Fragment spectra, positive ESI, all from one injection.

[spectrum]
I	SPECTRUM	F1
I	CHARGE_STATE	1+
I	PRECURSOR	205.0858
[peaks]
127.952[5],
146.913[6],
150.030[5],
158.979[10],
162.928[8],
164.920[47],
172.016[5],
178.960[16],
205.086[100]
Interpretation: Ion formula probably C12H13O3+. This scan alone may not settle the call. Retention time: 2.0 min.

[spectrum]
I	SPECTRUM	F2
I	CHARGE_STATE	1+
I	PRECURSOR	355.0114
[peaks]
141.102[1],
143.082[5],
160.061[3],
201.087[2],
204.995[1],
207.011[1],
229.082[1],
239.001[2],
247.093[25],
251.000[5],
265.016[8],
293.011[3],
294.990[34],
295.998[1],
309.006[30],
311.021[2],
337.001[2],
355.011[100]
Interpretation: Neutral losses: CH2O2 to 309.006, C2H4O2 to 294.990. Low-mass fragments fit 143.082 C6H11N2O2+. Retention time: 2.1 min.

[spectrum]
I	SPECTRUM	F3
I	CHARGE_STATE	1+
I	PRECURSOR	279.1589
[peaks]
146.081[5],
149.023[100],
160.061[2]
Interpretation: Likely formula C16H22O4 ([M+H]+, ion C16H23O4+). Estimated probability 0.74. Retention time: 2.2 min.
Peak formulas, by exact mass: 149.023: C8H5O3+
Ranked candidates for C16H22O4 [M+H]+: Dibutyl phthalate, CCCCOC(=O)c1ccccc1C(=O)OCCCC 0.26; Diisobutyl phthalate, CC(C)COC(=O)c1ccccc1C(=O)OCC(C)C 0.07; MEHP, CCCCC(CC)COC(=O)c1ccccc1C(=O)O 0.06; Octyl hydrogen phthalate, CCCCCCCCOC(=O)c1ccccc1C(=O)O 0.05; not listed 0.56

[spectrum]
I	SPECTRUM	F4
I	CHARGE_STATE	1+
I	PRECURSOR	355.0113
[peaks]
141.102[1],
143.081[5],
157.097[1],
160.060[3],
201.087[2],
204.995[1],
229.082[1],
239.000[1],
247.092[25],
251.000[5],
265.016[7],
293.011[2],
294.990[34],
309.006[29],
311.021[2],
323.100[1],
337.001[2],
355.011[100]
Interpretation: Neutral losses: CH2O2 to 309.006, C2H4O2 to 294.990. Low-mass fragments fit 143.081 C6H11N2O2+. Retention time: 2.2 min.

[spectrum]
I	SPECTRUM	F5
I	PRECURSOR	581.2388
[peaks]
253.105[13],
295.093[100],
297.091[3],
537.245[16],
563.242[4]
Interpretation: Ion formula probably C33H33N4O6+. Class: Tetrapyrroles and derivatives. This scan alone may not settle the call. Estimated probability 0.73. Retention time: 2.4 min.
Peak formulas, by exact mass: 295.093: C13H15N2O6+; 253.105: C11H15N3O4+•

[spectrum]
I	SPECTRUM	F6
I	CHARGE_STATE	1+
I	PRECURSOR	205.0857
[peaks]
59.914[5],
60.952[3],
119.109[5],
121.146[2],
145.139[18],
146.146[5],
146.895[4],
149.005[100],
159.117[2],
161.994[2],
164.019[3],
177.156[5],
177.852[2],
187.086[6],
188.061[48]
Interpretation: Ion formula probably C12H13O3+. This scan alone may not settle the call. Some main peaks are unassigned, so the spectrum may be mixed. Retention time: 2.4 min.

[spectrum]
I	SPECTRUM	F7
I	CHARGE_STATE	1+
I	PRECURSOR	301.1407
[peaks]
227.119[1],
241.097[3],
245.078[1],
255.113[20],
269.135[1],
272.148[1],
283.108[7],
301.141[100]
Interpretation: Ion formula probably C16H22NaO4+. Another ion of the same compound would help confirm this. Retention time: 2.4 min.

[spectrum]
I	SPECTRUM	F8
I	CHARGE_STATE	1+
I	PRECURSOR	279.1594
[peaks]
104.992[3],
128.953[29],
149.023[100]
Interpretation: Ion formula probably C16H23O4+. This scan alone may not settle the call. Estimated probability 0.54. Retention time: 2.5 min.
Peak formulas, by exact mass: 149.023: C8H5O3+
Ranked candidates for C16H22O4 [M+H]+: Dibutyl phthalate, CCCCOC(=O)c1ccccc1C(=O)OCCCC 0.12; not listed 0.88

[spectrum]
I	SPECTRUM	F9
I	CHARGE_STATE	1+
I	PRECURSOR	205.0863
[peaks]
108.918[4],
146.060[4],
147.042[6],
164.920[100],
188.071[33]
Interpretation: Reads as inorganic or metal-containing ion. This scan alone may not settle the call. Estimated probability 0.78. Retention time: 2.6 min.

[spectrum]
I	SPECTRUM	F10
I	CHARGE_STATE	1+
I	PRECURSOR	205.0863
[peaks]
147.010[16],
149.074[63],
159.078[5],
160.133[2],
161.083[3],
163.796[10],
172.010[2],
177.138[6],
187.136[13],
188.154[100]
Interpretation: Reads as inorganic or metal-containing ion. This scan alone may not settle the call. Estimated probability 0.58. Retention time: 2.6 min.

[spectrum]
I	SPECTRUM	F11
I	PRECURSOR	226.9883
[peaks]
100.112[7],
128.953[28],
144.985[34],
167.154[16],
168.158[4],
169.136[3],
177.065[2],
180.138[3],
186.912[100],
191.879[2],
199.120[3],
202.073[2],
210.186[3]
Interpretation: Probably not a sample metabolite as such: salt cluster ion, C4H7O5Na4+. This scan alone may not settle the call. Estimated probability 0.95. Retention time: 2.7 min.

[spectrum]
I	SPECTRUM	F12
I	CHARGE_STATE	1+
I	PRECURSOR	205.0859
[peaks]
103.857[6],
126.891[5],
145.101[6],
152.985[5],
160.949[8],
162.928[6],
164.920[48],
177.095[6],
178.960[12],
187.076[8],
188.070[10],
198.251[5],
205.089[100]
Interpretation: Neutral losses: H2O to 187.076. Low-mass fragments fit 145.101 C11H13+. Retention time: 3.0 min.

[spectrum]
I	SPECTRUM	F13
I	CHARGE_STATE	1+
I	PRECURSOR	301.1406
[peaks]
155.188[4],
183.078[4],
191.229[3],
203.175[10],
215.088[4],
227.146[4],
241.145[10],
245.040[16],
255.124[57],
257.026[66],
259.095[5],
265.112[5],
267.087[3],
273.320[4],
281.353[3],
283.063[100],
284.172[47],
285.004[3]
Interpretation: Composition C16H22NaO4+; not identified further. Another ion of the same compound would help confirm this. Retention time: 3.0 min.

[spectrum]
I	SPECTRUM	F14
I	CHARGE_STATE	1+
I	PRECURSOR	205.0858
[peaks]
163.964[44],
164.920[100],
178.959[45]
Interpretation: Ion formula probably C12H13O3+. This scan alone may not settle the call. Retention time: 3.5 min.

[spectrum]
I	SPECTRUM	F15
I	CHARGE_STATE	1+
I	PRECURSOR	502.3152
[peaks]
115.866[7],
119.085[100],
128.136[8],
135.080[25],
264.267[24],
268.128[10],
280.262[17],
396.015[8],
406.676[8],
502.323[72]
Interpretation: Low-mass fragments fit 135.080 C9H11O+, 119.085 C9H11+. Retention time: 3.7 min.

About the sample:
Species: Homo sapiens
Material: plasma
Extract: modified Folch chloroform/methanol
Method: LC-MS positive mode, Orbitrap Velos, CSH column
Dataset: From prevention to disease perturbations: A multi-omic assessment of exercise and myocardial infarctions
